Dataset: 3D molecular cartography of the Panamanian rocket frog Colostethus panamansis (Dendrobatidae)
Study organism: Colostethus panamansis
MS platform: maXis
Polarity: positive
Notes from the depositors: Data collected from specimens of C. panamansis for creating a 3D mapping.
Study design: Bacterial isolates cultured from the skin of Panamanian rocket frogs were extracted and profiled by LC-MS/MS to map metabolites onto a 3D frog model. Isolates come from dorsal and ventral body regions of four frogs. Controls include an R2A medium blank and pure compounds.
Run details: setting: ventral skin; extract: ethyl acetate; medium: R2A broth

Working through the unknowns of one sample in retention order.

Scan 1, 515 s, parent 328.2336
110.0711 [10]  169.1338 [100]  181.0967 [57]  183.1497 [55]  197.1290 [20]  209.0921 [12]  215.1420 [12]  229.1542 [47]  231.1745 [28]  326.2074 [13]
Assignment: Ion formula probably C14H34NO7+. This spectrum alone may not be enough to confirm it. Much of the strong signal is not assigned to this ion.

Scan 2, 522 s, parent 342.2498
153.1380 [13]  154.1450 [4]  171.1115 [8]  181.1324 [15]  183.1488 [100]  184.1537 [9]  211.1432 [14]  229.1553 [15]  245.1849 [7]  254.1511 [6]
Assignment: Unknown.

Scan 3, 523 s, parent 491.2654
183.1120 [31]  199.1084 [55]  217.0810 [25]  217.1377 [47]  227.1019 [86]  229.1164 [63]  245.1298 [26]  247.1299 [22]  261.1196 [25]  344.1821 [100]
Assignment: Unknown.

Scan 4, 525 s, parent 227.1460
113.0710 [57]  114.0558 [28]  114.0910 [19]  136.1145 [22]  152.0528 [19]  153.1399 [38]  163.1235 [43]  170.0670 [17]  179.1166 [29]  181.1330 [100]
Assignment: Small ions: 153.1399 C9H17N2+.

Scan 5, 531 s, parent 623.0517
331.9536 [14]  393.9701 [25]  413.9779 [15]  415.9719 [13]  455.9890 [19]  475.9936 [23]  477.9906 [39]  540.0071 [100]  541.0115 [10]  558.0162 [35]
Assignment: Tentative formulas, best first: C17H25N2O19P2+ (100% of fragment height).

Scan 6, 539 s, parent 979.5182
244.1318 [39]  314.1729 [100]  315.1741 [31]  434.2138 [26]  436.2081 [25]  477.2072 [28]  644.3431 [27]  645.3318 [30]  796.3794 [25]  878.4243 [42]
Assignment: Unknown.

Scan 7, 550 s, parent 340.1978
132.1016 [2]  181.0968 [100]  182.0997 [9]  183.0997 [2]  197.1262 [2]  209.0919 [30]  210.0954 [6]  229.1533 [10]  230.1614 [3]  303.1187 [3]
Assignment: No annotation.

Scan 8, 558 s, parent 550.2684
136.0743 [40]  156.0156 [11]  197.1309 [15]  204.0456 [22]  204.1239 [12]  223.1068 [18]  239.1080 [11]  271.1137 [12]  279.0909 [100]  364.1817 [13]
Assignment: Tentative formulas, best first: C25H44NO10S+ (100% of fragment height).

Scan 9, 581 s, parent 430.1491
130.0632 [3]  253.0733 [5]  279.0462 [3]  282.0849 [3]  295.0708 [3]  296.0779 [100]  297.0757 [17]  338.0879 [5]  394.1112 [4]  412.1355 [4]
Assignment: Tentative formulas, best first: C20H25NNaO8+ (89% of fragment height).

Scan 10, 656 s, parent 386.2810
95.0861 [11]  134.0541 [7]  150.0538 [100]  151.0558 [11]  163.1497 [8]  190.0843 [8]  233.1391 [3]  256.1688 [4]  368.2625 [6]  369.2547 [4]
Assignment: Small ions: 163.1497 C12H19+, 95.0861 C7H11+.

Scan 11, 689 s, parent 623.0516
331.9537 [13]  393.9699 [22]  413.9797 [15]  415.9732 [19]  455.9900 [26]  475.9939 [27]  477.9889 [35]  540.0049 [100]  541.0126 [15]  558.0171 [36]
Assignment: Tentative formulas, best first: C17H25N2O19P2+ (97% of fragment height).

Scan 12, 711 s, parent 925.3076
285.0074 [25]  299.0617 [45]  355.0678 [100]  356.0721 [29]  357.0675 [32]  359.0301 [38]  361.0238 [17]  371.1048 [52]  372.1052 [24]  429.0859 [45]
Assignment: Reads as siloxane background ion. Estimated probability 0.95.

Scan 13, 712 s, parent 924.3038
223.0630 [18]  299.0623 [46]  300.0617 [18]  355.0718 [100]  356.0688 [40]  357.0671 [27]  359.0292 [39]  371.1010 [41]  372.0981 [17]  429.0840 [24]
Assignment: Reads as siloxane background ion. Estimated probability 0.95.

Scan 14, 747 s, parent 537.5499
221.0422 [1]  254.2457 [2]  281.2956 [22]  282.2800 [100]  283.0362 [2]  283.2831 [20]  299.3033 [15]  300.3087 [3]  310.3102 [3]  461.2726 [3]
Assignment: Tentative formulas, best first: C33H69N4O+ (72% of fragment height).

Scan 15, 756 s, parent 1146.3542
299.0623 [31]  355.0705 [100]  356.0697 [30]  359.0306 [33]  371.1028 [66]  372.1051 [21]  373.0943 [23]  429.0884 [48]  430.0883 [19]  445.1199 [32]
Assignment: Reads as siloxane background ion. Estimated probability 0.95.
